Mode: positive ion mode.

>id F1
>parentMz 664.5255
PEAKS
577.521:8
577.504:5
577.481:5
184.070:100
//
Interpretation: Tentative composition C36H75NO7P+. Retention 150 s.

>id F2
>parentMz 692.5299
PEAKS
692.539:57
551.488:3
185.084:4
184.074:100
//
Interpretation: Ranked ion formulas (unconfirmed): C37H74NO10+, score 0.13. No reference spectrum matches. Retention 150 s.

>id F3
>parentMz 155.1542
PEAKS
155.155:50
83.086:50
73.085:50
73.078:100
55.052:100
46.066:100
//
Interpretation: Likely formula C9H18N2 ([M+H]+, ion C9H19N2+). Much of the strong signal is not assigned to this ion. Retention 150 s.

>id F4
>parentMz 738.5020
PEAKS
716.551:40
695.489:60
695.456:80 "C37H69NaO8P+"
679.480:40
679.455:40
657.385:40
597.483:100 "C37H66NaO4+"
597.459:60
575.530:40
575.510:100
184.078:40
184.065:40
164.009:100
120.969:20 "C2H2O4P+"
//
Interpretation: Tentative composition C39H74NNaO8P+. Confidence 0.71. Retention 150 s.

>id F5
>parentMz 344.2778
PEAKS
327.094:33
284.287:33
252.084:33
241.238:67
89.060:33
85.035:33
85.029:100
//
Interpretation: Tentative composition C19H38NO4+. Retention 151 s.

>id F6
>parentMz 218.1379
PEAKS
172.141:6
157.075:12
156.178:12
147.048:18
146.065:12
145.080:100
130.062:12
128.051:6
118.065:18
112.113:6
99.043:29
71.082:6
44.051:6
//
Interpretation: By mass alone: 112.113 C7H14N+. No confident formula. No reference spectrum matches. The spectrum may be mixed. Retention 151 s.

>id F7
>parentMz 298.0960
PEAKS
280.264:8
148.018:8
136.061:100 "C5H6N5+"
117.049:8 "C4H9N2S+"
87.045:23 "C4H7O2+"
61.007:8
//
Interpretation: Likely 5'-methylthioadenosine, CSCC1OC(n2cnc3c(N)ncnc32)C(O)C1O or a close isomer (C11H15N5O3S, [M+H]+). Confidence 0.75. Retention 151 s.
Possible structures for C11H15N5O3S [M+H]+ (probability): 5'-methylthioadenosine, CSCC1OC(n2cnc3c(N)ncnc32)C(O)C1O (0.44); not listed (0.56)

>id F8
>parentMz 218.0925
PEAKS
157.073:9
156.174:13
147.057:18
145.075:100 "C9H9N2+"
118.070:18
99.056:9 "C4H7N2O+"
99.040:40
98.100:4
84.083:9
74.018:4
71.044:4
70.067:4
57.067:4
44.049:4 "C2H6N+"
//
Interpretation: Likely formula C11H11N3O2 ([M+H]+, ion C11H12N3O2+). This scan alone may not settle the call. Confidence 0.80. The spectrum may be mixed. Retention 152 s.

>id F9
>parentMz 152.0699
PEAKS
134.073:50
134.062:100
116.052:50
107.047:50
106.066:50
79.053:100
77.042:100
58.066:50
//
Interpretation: Tentative composition C8H10NO2+. This scan alone may not settle the call. Retention 153 s.

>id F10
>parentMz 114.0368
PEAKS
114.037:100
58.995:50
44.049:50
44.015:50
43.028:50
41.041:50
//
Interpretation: Tentative composition C5H8NS+. This scan alone may not settle the call. Retention 153 s.

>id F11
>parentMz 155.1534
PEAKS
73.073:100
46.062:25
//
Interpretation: Composition C9H19N2+; not identified further. This scan alone may not settle the call. Much of the strong signal is not assigned to this ion. Retention 153 s.

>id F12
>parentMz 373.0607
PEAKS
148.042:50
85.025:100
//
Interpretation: Composition C16H18KN2O4S+; not identified further. This ion alone may not settle the call. Retention 153 s.

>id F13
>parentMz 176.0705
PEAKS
176.070:15 "C10H10NO2+ (precursor)"
133.045:10
131.067:10
130.062:25
105.051:10
98.023:57 "C4H4NO2+"
91.052:100
72.080:5
70.028:70 "C3H4NO+"
65.041:5
65.037:10
58.992:10
55.055:15 "C4H7+"
43.019:55 "C2H3O+"
//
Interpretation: Composition C10H10NO2+; not identified further. May be an in-source fragment. Confidence 1.00. Retention 154 s.

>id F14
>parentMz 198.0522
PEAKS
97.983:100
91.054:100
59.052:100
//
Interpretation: Composition C10H9NNaO2+; not identified further. This ion alone may not settle the call. Much of the strong signal is not assigned to this ion. Retention 154 s.

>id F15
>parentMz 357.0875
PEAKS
329.095:5 "C15H18N2NaO3S+"
285.112:5
285.096:7
253.132:5
251.108:5
239.067:5 "C13H12NaO3+"
235.118:5
221.066:5
213.142:7
213.132:5
198.051:78 "C10H9NNaO2+"
182.023:100
181.076:11
160.060:5 "C6H10NO4+"
//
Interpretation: Likely Penicillin G, CC1(C)SC2C(NC(=O)Cc3ccccc3)C(=O)N2C1C(=O)O or a close isomer (C16H18N2O4S, [M+Na]+). Class: Peptidomimetics. Confidence 0.86. Retention 154 s.
Possible structures for C16H18N2O4S [M+Na]+ (probability): Penicillin G, CC1(C)SC2C(NC(=O)Cc3ccccc3)C(=O)N2C1C(=O)O (0.86); not listed (0.14)

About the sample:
Sample origin: Homo sapiens
Acquired on: ABI Sciex 6600 TripleTOF
Study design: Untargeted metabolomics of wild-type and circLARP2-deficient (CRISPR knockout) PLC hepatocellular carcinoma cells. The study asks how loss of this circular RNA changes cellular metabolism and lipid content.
Genotype: circLARP2 knockout
Strain: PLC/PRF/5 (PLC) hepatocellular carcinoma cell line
Material: Cultured cells
Run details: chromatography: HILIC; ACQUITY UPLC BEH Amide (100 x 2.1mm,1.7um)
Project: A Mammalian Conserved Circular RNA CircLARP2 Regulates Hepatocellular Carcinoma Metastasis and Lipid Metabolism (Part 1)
